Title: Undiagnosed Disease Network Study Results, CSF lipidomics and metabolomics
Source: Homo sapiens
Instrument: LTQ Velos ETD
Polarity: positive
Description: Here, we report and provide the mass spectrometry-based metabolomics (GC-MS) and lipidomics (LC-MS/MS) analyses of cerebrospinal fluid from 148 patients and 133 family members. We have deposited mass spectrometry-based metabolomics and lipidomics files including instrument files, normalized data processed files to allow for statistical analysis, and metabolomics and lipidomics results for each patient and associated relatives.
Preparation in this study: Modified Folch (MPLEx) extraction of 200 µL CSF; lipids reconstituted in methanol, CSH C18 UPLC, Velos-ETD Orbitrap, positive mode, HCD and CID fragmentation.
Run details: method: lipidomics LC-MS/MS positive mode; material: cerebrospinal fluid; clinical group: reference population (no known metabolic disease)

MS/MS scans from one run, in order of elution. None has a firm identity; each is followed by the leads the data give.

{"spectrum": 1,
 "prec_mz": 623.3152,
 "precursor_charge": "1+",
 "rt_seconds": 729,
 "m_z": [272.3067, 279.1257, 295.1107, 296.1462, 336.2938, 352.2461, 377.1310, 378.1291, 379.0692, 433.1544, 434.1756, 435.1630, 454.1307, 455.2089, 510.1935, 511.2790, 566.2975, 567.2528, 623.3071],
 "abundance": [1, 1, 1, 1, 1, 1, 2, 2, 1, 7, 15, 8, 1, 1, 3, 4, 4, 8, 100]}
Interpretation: C33H51O7P2+; most likely C33H50O7P2 as [M+H]+. No structure assigned. What was isolated is the M+2 isotope of that ion.

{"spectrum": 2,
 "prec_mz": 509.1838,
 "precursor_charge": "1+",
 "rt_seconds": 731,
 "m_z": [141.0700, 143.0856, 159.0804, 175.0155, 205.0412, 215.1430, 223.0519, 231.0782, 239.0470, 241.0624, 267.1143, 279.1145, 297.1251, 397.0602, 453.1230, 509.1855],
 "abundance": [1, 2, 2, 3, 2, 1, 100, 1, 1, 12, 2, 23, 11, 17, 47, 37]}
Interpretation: Likely metal adduct ion.

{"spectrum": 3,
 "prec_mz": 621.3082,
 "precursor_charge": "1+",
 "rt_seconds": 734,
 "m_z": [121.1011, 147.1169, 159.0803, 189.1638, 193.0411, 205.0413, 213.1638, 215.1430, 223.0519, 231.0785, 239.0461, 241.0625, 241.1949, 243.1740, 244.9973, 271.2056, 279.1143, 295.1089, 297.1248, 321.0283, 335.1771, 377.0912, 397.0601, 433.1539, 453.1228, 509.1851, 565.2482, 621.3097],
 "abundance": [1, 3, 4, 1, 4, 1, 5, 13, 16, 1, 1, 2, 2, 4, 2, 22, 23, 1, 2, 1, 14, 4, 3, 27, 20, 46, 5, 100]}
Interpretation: C33H51O7P2+; most likely C33H50O7P2 as [M+H]+. No structure assigned. This scan alone may not settle the call.
Possible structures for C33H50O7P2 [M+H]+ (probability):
  CC(C)(C)c1ccc(OP2OCC3(CO2)COP(=O)(Oc2ccc(C(C)(C)C)cc2C(C)(C)C)OC3)c(C(C)(C)C)c1, p=0.29
  CC(C)(C)c1ccc(OP2(=O)OCC3(CO2)COP(=O)(c2ccc(C(C)(C)C)cc2C(C)(C)C)OC3)c(C(C)(C)C)c1 (in silico), p=0.03
  none of these, p=0.68

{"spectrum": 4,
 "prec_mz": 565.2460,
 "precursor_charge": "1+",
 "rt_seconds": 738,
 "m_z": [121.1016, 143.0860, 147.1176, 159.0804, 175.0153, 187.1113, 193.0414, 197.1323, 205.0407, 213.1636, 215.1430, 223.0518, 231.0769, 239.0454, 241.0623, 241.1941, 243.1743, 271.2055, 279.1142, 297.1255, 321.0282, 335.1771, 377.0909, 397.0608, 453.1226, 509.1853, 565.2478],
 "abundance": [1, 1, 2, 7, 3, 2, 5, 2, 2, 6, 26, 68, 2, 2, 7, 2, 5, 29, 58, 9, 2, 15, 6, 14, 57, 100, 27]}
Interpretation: Fragments: 509.1853 C25H35O7P2+, 453.1226 C21H27O7P2+, 271.2055 C19H27O+. Tentative composition C29H43O7P2+.

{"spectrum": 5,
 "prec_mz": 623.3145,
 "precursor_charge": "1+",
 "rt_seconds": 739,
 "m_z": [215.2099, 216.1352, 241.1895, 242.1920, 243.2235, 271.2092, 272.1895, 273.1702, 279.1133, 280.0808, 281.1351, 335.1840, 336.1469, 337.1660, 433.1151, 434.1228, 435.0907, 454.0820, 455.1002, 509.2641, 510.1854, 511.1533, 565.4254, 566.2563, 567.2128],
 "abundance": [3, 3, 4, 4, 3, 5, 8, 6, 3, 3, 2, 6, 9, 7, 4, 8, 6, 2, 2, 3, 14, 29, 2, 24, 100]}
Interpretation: Tentative composition C33H51O7P2+. What was isolated is the M+2 isotope of that ion.

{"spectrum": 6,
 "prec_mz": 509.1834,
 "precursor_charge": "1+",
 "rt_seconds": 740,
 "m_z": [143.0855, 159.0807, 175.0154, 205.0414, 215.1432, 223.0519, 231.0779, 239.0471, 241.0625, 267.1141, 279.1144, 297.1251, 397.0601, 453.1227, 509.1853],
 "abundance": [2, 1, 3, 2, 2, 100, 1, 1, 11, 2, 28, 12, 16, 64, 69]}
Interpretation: Likely metal adduct ion.

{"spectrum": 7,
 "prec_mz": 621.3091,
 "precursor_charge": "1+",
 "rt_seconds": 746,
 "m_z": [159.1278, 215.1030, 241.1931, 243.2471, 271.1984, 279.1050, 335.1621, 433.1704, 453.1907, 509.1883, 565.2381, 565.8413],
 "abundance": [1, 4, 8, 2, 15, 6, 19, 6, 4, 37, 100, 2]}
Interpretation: Composition C33H51O7P2+; not identified further. This scan alone may not settle the call. Much of the strong signal is not assigned to this ion.

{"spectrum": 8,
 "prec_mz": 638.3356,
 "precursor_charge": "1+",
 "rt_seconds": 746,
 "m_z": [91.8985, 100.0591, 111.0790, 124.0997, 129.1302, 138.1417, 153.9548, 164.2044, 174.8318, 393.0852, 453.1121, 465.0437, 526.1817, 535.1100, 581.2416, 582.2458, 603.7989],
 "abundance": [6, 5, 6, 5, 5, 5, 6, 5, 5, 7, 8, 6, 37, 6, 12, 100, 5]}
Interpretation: Composition C33H54NO7P2+; not identified further. This ion alone may not settle the call. Much of the strong signal is not assigned to this ion.

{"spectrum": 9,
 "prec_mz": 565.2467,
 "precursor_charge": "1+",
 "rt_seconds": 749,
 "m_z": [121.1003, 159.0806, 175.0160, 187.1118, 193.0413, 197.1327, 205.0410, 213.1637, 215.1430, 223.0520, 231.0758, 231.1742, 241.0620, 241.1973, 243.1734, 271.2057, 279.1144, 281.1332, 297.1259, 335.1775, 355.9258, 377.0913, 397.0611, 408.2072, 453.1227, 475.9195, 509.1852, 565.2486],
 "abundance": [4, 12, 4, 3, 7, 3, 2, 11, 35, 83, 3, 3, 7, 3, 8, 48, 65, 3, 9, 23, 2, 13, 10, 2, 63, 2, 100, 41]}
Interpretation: Main product ions: 509.1852 C25H35O7P2+, 453.1227 C21H27O7P2+, 223.0520 C11H12O3P+. Tentative composition C29H43O7P2+.

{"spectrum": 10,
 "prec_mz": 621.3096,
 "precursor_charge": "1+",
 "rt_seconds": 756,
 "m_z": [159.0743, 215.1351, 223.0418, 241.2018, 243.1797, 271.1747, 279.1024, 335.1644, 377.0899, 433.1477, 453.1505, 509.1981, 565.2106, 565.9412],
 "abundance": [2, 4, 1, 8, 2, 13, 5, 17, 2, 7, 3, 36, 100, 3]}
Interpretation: Composition C33H51O7P2+; not identified further. This scan alone may not settle the call. Much of the strong signal is not assigned to this ion.

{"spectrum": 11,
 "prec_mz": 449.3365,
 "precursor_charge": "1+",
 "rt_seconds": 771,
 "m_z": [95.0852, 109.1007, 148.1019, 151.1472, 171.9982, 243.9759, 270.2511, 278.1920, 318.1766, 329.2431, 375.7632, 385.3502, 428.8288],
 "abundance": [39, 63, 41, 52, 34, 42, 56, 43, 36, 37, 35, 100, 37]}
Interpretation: Tentative composition C26H45N2O4+. This scan alone may not settle the call.

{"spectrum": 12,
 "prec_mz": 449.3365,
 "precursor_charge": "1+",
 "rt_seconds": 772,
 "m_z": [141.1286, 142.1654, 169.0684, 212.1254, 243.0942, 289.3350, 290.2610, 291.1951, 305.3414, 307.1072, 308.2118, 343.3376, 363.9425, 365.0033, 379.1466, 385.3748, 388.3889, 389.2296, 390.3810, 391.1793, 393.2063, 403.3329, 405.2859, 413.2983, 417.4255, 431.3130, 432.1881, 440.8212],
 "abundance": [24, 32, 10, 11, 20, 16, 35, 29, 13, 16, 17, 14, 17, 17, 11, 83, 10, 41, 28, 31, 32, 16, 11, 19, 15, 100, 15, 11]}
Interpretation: Tentative composition C26H45N2O4+. This scan alone may not settle the call. Much of the strong signal is not assigned to this ion.

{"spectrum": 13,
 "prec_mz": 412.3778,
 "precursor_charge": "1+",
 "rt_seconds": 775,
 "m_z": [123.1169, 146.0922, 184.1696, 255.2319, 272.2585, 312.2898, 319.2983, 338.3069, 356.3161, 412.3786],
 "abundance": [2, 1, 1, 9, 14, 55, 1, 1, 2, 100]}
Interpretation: Tentative composition C25H50NO3+. This scan alone may not settle the call.

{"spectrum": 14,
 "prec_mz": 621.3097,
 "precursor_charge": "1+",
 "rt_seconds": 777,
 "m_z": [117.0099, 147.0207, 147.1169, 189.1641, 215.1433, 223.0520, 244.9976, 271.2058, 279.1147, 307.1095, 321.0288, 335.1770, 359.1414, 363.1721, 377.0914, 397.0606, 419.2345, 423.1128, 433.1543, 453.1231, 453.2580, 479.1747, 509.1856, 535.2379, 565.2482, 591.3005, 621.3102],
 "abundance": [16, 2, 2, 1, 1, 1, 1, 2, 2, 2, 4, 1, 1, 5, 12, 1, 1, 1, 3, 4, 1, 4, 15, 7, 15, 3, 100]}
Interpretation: C33H51O7P2+; most likely C33H50O7P2 as [M+H]+. No structure assigned. This scan alone may not settle the call.
Possible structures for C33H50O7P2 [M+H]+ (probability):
  CC(C)(C)c1ccc(OP2OCC3(CO2)COP(=O)(Oc2ccc(C(C)(C)C)cc2C(C)(C)C)OC3)c(C(C)(C)C)c1, p=0.29
  CC(C)(C)c1ccc(OP2(=O)OCC3(CO2)COP(=O)(c2ccc(C(C)(C)C)cc2C(C)(C)C)OC3)c(C(C)(C)C)c1 (in silico), p=0.03
  none of these, p=0.68

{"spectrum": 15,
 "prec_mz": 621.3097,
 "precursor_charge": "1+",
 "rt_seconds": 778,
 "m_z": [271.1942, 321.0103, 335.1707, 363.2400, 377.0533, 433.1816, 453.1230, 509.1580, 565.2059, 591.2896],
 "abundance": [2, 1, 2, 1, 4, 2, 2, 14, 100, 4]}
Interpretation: Composition C33H51O7P2+; not identified further. This scan alone may not settle the call. Much of the strong signal is not assigned to this ion.

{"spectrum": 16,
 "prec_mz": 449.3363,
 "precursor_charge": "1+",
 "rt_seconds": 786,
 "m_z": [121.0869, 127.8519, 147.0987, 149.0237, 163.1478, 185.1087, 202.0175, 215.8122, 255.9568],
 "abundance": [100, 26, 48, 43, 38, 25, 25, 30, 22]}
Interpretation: Tentative composition C26H45N2O4+. This scan alone may not settle the call.

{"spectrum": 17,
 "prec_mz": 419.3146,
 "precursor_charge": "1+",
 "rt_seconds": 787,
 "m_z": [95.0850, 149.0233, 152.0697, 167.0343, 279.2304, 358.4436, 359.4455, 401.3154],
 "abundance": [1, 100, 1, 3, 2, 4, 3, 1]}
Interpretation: C26H43O4+; most likely C26H42O4 as [M+H]+. No structure assigned.
Possible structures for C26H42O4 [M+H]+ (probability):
  Diisononyl phthalate, CC(C)CCCCCCOC(=O)c1ccccc1C(=O)OCCCCCCC(C)C, p=0.30
  CCCCC(C)COC(=O)c1ccccc1C(=O)OCCC(C)CC(C)CCCC, p=0.04
  none of these, p=0.66

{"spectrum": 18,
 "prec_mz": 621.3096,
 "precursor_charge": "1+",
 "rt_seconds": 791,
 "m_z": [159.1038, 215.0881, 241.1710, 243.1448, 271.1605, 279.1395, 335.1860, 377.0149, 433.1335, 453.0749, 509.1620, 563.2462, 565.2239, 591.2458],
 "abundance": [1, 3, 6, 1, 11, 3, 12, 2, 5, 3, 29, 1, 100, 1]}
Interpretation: Composition C33H51O7P2+; not identified further. This scan alone may not settle the call. Much of the strong signal is not assigned to this ion.

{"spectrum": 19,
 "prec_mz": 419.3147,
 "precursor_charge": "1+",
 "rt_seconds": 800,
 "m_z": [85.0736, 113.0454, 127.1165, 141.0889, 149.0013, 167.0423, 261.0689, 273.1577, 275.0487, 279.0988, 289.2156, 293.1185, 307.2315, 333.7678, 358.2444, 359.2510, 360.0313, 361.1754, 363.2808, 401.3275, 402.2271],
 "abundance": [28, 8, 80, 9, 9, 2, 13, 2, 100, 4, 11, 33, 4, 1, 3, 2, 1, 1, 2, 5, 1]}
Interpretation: Composition C26H43O4+; not identified further. This scan alone may not settle the call. Much of the strong signal is not assigned to this ion.
